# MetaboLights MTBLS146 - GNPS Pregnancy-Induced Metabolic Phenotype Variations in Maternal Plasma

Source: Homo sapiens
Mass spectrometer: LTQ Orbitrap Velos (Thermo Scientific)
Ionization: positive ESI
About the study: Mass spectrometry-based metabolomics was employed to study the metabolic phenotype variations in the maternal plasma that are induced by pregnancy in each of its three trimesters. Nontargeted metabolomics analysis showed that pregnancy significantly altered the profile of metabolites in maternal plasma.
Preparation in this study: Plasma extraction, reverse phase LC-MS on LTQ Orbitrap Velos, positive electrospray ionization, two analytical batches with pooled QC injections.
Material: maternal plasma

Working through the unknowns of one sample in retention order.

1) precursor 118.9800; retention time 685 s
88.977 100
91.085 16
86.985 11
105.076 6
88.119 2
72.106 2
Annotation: Likely inorganic or metal-containing ion. This scan alone may not settle the call.

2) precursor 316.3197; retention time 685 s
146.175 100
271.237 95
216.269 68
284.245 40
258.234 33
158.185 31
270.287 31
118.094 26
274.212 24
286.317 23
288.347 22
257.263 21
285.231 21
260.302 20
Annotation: Best ion formula, uncertain: C19H42NO2+. This scan alone may not settle the call. Some main peaks are unassigned, so the spectrum may be mixed.

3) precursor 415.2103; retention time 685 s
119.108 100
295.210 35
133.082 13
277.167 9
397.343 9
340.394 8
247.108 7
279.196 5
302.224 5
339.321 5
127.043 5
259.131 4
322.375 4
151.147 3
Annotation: Best ion formula, uncertain: C24H31O6+. This scan alone may not settle the call.
Assigned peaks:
m/z 279.196 C17H27O3+
m/z 277.167 C13H25O6+
m/z 119.108 C6H15O2+

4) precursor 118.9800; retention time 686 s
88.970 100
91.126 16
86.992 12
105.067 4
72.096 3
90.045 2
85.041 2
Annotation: Likely inorganic or metal-containing ion. This scan alone may not settle the call.

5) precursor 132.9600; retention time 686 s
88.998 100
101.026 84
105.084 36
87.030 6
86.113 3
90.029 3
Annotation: Likely inorganic or metal-containing ion. This scan alone may not settle the call.

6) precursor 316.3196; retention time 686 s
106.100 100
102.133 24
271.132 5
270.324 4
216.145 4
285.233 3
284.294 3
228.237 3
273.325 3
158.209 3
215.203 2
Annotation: Best ion formula, uncertain: C19H42NO2+. This scan alone may not settle the call. Some main peaks are unassigned, so the spectrum may be mixed.

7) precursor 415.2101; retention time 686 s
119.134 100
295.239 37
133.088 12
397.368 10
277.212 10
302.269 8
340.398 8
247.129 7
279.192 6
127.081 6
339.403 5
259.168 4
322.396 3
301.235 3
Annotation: Best ion formula, uncertain: C22H32NaO6+. This scan alone may not settle the call. Some main peaks are unassigned, so the spectrum may be mixed.

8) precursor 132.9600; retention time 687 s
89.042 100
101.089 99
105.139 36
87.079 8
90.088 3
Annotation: Likely inorganic or metal-containing ion. This scan alone may not settle the call.

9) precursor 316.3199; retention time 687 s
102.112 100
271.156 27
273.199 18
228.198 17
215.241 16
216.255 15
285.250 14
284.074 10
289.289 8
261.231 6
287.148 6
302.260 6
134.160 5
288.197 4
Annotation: Best ion formula, uncertain: C19H42NO2+. This scan alone may not settle the call. Some main peaks are unassigned, so the spectrum may be mixed.

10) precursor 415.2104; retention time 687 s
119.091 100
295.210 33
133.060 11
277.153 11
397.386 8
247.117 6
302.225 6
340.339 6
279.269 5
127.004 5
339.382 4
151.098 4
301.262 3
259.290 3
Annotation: Best ion formula, uncertain: C24H31O6+. This scan alone may not settle the call.

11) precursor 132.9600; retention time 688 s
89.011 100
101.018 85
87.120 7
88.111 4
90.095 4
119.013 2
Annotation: Likely inorganic or metal-containing ion. This scan alone may not settle the call.

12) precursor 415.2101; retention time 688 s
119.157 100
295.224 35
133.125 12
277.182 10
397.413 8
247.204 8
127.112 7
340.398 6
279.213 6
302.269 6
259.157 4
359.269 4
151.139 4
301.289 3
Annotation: Best ion formula, uncertain: C24H31O6+. This scan alone may not settle the call. Some main peaks are unassigned, so the spectrum may be mixed.

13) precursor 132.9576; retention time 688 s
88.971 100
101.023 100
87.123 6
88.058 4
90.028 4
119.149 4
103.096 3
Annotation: Likely inorganic or metal-containing ion. This scan alone may not settle the call.

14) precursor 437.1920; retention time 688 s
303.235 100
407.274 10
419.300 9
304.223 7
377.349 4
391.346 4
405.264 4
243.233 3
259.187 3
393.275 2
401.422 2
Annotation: Best ion formula, uncertain: C24H30NaO6+. Another ion of the same compound would help confirm this. Some main peaks are unassigned, so the spectrum may be mixed.

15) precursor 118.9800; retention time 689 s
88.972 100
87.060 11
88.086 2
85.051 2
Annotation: Likely inorganic or metal-containing ion. This scan alone may not settle the call.

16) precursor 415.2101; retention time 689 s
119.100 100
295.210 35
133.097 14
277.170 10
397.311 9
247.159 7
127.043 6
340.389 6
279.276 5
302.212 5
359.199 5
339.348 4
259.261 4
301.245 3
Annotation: Best ion formula, uncertain: C24H31O6+. This scan alone may not settle the call. Some main peaks are unassigned, so the spectrum may be mixed.

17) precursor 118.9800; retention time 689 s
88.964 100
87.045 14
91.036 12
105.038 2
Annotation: Likely inorganic or metal-containing ion. This scan alone may not settle the call.

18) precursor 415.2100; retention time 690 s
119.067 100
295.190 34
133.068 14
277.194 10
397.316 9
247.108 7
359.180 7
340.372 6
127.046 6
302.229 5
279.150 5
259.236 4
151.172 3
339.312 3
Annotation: Best ion formula, uncertain: C24H31O6+. This scan alone may not settle the call. Some main peaks are unassigned, so the spectrum may be mixed.

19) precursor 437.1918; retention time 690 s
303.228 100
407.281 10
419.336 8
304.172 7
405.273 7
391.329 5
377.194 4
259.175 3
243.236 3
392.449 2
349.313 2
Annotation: Best ion formula, uncertain: C24H30NaO6+. Another ion of the same compound would help confirm this. Some main peaks are unassigned, so the spectrum may be mixed.

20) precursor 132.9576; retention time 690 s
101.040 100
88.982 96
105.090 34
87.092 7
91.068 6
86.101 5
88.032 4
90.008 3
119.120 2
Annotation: Likely inorganic or metal-containing ion. This scan alone may not settle the call.

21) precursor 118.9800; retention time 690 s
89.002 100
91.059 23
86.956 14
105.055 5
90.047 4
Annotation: Likely inorganic or metal-containing ion. This scan alone may not settle the call.

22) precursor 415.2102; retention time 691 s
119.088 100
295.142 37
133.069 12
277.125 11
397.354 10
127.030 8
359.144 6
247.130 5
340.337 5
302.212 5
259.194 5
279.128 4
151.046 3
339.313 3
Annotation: Best ion formula, uncertain: C24H31O6+. This scan alone may not settle the call. Some main peaks are unassigned, so the spectrum may be mixed.

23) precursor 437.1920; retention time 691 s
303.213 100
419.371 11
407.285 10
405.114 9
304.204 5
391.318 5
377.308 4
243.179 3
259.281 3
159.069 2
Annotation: Best ion formula, uncertain: C24H30NaO6+. Another ion of the same compound would help confirm this.

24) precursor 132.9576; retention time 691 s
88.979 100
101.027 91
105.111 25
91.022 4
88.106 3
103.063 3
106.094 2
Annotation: Likely inorganic or metal-containing ion. This scan alone may not settle the call.

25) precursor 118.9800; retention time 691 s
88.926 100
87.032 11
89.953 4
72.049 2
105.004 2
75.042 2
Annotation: Likely inorganic or metal-containing ion. This scan alone may not settle the call.

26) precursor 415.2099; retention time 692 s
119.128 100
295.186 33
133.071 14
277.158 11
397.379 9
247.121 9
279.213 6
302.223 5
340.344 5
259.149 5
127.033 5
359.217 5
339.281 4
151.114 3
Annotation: Best ion formula, uncertain: C24H31O6+. This scan alone may not settle the call. Some main peaks are unassigned, so the spectrum may be mixed.

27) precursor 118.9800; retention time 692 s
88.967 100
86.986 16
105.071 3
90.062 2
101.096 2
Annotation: Likely inorganic or metal-containing ion. This scan alone may not settle the call.

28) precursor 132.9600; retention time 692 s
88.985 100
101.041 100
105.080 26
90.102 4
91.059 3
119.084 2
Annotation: Likely inorganic or metal-containing ion. This scan alone may not settle the call.

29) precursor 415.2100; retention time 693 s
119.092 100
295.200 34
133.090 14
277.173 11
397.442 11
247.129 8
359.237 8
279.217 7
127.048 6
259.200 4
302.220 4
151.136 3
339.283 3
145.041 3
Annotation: Best ion formula, uncertain: C24H31O6+. This scan alone may not settle the call.
